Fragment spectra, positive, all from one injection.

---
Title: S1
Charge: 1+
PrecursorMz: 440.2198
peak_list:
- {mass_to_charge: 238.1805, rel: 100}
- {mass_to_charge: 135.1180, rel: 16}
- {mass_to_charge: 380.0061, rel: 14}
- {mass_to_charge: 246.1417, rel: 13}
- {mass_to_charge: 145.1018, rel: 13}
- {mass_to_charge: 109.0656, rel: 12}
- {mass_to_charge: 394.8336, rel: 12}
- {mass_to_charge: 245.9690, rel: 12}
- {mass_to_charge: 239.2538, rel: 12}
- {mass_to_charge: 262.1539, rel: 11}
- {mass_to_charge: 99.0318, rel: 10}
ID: Fragments with one fitting formula: 145.1018 C11H13+, 109.0656 C7H9O+. Retention time: 7.9 min.

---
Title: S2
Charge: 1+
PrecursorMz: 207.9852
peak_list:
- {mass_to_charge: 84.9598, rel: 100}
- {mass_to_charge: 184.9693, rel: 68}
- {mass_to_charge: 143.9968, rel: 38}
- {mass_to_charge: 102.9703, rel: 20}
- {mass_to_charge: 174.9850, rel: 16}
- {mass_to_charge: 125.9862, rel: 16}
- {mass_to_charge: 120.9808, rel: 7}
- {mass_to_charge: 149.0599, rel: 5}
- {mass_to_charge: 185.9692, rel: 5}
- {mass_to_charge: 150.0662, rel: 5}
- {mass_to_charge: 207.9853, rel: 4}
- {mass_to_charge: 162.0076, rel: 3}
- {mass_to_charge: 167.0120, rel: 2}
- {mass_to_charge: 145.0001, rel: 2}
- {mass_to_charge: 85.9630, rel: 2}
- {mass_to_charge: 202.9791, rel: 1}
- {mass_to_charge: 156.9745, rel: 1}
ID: Likely inorganic or metal-containing ion. (p = 0.80). Retention time: 7.9 min.

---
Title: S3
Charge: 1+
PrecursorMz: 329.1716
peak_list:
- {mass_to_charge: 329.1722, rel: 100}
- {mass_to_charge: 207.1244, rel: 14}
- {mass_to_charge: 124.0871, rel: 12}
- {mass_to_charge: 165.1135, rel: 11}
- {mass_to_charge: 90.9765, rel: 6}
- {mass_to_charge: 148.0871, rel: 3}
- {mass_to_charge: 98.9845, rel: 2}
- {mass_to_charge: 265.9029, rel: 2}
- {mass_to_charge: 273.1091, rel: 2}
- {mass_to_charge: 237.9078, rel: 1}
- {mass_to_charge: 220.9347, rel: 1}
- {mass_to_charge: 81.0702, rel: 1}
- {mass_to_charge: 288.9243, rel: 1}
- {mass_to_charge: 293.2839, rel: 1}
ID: Ranked ion formulas (unconfirmed): C16H21N6O2+ (score 0.38, explains 60%). Precursor loses C4H8 to 273.1091. Fragments with one fitting formula: 165.1135 C8H13N4+, 81.0702 C6H9+. Retention time: 7.9 min.

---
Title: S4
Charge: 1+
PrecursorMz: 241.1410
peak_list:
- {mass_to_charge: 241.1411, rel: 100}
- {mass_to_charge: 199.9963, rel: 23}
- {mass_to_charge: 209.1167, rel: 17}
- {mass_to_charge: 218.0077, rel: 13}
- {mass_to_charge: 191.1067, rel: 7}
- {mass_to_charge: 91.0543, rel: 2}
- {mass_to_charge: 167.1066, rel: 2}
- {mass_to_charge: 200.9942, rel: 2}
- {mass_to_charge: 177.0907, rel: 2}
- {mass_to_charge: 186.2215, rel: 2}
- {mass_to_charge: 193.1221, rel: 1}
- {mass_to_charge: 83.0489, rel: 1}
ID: Tentative composition C11H22NaO4+. This ion alone may not settle the call. Retention time: 7.9 min.

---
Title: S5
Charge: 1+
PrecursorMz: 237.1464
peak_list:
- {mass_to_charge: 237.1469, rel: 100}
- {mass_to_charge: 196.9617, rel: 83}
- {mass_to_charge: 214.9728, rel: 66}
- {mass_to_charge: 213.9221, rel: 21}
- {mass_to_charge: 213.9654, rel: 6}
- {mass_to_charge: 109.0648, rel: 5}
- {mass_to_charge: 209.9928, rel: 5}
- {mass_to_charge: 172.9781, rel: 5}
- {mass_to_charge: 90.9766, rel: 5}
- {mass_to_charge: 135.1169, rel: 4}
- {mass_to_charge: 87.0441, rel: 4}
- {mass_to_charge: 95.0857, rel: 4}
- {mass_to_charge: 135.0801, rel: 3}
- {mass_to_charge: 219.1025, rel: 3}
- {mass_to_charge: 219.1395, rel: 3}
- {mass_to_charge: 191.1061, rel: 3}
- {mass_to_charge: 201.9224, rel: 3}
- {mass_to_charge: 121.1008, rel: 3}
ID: No annotation. Retention time: 7.9 min.

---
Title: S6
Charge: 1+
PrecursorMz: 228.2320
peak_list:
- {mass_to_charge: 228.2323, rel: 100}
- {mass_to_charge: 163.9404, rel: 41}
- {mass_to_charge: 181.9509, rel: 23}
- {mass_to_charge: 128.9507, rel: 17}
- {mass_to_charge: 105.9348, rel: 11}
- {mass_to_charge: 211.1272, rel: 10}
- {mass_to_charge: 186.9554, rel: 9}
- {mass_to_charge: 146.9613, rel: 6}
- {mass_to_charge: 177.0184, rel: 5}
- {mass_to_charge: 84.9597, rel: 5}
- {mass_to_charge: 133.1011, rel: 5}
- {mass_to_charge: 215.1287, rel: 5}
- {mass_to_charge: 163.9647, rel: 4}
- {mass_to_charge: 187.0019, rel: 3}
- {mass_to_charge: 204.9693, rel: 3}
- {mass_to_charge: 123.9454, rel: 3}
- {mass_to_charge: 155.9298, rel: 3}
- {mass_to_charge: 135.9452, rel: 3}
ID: Likely inorganic or metal-containing ion. (p = 0.80). Retention time: 8.0 min.

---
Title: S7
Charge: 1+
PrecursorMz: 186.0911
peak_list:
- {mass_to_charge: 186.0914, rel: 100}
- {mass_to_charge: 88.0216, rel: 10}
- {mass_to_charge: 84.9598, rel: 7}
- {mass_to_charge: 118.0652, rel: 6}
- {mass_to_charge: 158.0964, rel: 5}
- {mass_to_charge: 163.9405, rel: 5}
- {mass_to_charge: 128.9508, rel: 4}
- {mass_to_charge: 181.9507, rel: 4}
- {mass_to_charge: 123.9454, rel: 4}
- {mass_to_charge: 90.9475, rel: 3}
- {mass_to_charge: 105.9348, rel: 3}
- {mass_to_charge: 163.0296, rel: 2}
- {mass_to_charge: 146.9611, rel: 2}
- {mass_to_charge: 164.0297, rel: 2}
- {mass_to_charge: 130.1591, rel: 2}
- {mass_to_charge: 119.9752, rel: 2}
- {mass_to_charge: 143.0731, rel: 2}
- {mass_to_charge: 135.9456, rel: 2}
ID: Tentative composition C12H12NO+. This ion alone may not settle the call. Retention time: 8.0 min.

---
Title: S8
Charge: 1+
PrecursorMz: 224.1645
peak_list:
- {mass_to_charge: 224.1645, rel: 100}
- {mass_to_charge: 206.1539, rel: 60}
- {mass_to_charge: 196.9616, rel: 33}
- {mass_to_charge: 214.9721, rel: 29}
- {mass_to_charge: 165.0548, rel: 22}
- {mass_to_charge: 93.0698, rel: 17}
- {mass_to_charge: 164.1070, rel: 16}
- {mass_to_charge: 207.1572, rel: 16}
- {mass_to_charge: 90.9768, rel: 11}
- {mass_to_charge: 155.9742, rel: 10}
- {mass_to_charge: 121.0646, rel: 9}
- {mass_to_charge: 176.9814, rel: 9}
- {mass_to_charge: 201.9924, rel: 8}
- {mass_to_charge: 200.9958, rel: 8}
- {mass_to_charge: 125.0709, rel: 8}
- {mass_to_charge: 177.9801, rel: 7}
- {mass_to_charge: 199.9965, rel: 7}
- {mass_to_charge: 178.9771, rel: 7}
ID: Composition C13H22NO2+; not identified further. Retention time: 8.0 min.

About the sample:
Source given for the study: environmental samples
Acquired on: Q Exactive
Preparation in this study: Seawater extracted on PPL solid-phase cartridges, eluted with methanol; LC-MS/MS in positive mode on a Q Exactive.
Sample: material: seawater dissolved organic matter; method: positive mode; extract: PPL solid-phase extraction
Dataset: Marine DOM Hawaii K-Bay Survey
